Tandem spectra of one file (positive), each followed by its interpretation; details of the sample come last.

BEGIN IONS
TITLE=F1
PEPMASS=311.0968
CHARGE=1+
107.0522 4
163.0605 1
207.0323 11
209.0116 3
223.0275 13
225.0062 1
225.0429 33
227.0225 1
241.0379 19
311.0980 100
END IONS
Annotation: Likely siloxane background ion. Elutes at 988 s.

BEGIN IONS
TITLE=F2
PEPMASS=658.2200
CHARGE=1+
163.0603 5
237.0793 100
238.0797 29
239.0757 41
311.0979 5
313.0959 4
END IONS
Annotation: Small ions: 163.0603 C6H11O5+. Ranked ion formulas (unconfirmed): C29H37N3NaO13+ (97% of fragment height). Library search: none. Elutes at 990 s.

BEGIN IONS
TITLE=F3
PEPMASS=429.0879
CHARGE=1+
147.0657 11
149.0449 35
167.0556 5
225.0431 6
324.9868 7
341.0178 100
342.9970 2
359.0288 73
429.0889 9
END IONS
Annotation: Likely siloxane background ion. Elutes at 976 s.

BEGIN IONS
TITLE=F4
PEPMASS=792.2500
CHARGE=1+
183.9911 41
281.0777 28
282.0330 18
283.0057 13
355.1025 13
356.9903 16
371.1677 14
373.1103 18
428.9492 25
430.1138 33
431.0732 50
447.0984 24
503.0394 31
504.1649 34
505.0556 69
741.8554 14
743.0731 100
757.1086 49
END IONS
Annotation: Likely siloxane background ion. A better scan would help confirm this. Elutes at 1027 s.

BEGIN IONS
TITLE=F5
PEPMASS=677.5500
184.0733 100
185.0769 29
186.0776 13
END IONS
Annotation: Likely inorganic or metal-containing ion. A better scan would help confirm this. Elutes at 953 s.

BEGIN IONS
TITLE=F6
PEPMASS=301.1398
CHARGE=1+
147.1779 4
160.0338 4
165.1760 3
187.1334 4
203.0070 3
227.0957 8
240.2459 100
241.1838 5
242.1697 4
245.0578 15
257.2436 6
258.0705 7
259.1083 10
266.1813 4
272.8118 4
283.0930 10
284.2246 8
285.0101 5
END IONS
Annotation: The ion is C16H22NaO4+. This ion alone may not settle the call. Elutes at 966 s.

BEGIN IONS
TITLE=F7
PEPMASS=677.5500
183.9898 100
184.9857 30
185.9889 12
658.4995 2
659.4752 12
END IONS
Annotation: Likely inorganic or metal-containing ion. A better scan would help confirm this. Elutes at 954 s.

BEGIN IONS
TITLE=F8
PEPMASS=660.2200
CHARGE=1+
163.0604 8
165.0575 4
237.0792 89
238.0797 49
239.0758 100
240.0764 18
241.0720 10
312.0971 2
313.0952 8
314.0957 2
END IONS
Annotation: Ranked ion formulas (unconfirmed): C31H38N3O11S+ (96% of fragment height). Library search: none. Elutes at 993 s.

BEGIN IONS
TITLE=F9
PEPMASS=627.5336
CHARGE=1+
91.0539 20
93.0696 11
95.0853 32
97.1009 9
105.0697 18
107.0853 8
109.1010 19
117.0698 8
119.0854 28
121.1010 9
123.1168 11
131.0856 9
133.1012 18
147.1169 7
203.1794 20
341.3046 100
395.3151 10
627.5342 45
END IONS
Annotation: Ion formula probably C41H71O4+. Elutes at 1024 s.
Peaks: 627.5342 = C41H71O4+ precursor; 395.3151 = C24H43O4+; 341.3046 = C21H41O3+; 203.1794 = C15H23+; 147.1169 = C11H15+; 133.1012 = C10H13+; 131.0856 = C10H11+; 123.1168 = C9H15+; 121.1010 = C9H13+; 119.0854 = C9H11+; 117.0698 = C9H9+; 109.1010 = C8H13+; 107.0853 = C8H11+; 105.0697 = C8H9+; 97.1009 = C7H13+; 95.0853 = C7H11+; 93.0696 = C7H9+; 91.0539 = C7H7+

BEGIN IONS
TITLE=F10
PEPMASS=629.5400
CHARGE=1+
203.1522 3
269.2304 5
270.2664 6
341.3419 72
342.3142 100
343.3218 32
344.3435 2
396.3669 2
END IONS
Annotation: Ion formula probably C41H71O4+. What was isolated is the M+2 isotope of that ion. Elutes at 1021 s.

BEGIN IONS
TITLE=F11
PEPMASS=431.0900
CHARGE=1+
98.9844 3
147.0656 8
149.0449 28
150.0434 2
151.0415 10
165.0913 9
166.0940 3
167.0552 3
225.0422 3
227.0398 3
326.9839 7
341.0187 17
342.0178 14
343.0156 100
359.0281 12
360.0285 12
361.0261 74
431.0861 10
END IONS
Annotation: Likely inorganic or metal-containing ion. A better scan would help confirm this. Elutes at 979 s.

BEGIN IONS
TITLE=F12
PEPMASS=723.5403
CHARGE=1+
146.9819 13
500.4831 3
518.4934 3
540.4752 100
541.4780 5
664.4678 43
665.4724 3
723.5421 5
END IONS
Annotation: Tentatively the lipid SM 34:2;O2 (C39H77N2O6P, [M+Na]+). Elutes at 975 s.
Peaks: 723.5421 = C39H77N2NaO6P+ precursor; 664.4678 = C36H68NNaO6P+ (C3H9N lost); 146.9819 = C2H5NaO4P+

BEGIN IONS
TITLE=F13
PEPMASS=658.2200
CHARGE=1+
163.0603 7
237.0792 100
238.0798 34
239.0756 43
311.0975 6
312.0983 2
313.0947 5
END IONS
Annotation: Small ions: 163.0603 C6H11O5+. Ranked ion formulas (unconfirmed): C29H37N3NaO13+ (100% of fragment height). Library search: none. Elutes at 1000 s.

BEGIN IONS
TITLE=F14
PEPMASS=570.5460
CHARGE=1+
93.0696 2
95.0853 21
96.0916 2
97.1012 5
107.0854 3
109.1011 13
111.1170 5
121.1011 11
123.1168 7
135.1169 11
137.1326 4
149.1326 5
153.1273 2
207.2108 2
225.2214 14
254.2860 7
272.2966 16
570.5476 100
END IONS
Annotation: Small ions: 153.1273 C10H17O+, 149.1326 C11H17+, 137.1326 C10H17+, 135.1169 C10H15+, 123.1168 C9H15+, 121.1011 C9H13+, 111.1170 C8H15+, 109.1011 C8H13+, 107.0854 C8H11+, 97.1012 C7H13+, 95.0853 C7H11+, 93.0696 C7H9+. No formula scored well. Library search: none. Elutes at 952 s.

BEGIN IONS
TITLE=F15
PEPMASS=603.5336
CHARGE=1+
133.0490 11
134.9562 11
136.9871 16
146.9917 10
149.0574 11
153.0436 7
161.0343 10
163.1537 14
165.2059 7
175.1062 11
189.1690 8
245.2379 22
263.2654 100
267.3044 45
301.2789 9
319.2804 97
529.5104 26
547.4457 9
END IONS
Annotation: Ion formula probably C39H71O4+. Some main peaks are unassigned, so the spectrum may be mixed. Elutes at 1039 s.

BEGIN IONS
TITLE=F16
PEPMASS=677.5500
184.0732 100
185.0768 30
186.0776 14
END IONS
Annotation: Likely inorganic or metal-containing ion. A better scan would help confirm this. Elutes at 961 s.

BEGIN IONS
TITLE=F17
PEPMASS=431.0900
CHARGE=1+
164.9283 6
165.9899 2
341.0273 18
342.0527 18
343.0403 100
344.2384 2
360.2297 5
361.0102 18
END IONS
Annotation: Likely inorganic or metal-containing ion. A better scan would help confirm this. Elutes at 979 s.

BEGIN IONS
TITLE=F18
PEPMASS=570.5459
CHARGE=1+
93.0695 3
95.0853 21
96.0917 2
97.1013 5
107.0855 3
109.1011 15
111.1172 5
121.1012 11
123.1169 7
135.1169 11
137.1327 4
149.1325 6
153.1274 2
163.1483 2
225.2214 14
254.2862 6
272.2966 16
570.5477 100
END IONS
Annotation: Small ions: 163.1483 C12H19+, 153.1274 C10H17O+, 149.1325 C11H17+, 137.1327 C10H17+, 135.1169 C10H15+, 123.1169 C9H15+, 121.1012 C9H13+, 111.1172 C8H15+, 109.1011 C8H13+, 107.0855 C8H11+, 97.1013 C7H13+, 95.0853 C7H11+, 93.0695 C7H9+. No formula scored well. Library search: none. Elutes at 961 s.

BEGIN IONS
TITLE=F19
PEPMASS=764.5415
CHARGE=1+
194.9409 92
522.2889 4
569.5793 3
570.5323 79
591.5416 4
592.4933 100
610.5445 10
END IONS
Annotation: Ion formula probably C40H79NO10P+. A better scan would help confirm this. Elutes at 956 s.

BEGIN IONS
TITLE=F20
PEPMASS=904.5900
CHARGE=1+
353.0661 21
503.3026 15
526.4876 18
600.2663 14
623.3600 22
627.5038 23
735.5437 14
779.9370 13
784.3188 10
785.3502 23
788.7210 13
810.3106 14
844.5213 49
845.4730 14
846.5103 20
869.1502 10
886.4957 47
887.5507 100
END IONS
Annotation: Ion formula probably C47H87NO13P+. A better scan would help confirm this. Elutes at 1025 s.

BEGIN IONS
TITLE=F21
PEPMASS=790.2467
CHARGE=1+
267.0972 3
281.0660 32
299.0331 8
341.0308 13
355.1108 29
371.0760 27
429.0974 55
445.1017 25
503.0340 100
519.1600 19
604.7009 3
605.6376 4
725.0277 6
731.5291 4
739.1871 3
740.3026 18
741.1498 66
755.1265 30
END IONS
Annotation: Likely siloxane background ion. A better scan would help confirm this. Elutes at 1027 s.

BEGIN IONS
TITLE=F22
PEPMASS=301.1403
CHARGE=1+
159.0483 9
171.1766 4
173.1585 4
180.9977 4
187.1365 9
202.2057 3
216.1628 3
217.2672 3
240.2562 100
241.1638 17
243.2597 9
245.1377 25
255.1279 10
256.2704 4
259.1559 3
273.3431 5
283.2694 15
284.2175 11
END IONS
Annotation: The ion is C16H22NaO4+. This ion alone may not settle the call. Elutes at 997 s.

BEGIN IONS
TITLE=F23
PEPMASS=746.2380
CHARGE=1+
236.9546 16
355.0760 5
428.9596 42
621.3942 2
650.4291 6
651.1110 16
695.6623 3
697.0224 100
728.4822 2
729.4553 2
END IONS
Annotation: Likely siloxane background ion. A better scan would help confirm this. Elutes at 963 s.

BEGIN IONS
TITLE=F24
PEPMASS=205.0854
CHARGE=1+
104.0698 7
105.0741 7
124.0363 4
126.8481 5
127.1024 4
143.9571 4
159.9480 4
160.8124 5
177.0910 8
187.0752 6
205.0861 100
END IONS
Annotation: Ion formula probably C12H13O3+. Elutes at 1007 s.

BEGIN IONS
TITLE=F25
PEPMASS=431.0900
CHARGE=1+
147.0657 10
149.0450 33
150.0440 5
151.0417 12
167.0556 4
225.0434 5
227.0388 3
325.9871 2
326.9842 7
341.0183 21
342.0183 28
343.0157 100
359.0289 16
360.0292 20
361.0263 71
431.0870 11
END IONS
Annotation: Likely inorganic or metal-containing ion. A better scan would help confirm this. Elutes at 969 s.

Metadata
Organism: Homo sapiens
Mass spectrometer: LTQ Velos ETD
Study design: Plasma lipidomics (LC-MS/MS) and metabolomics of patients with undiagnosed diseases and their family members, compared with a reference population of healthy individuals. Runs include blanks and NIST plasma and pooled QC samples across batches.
Sample: method: LC-MS/MS lipidomics, positive mode; clinical group: undiagnosed disease network participant (proband or relative); material: blood plasma
Data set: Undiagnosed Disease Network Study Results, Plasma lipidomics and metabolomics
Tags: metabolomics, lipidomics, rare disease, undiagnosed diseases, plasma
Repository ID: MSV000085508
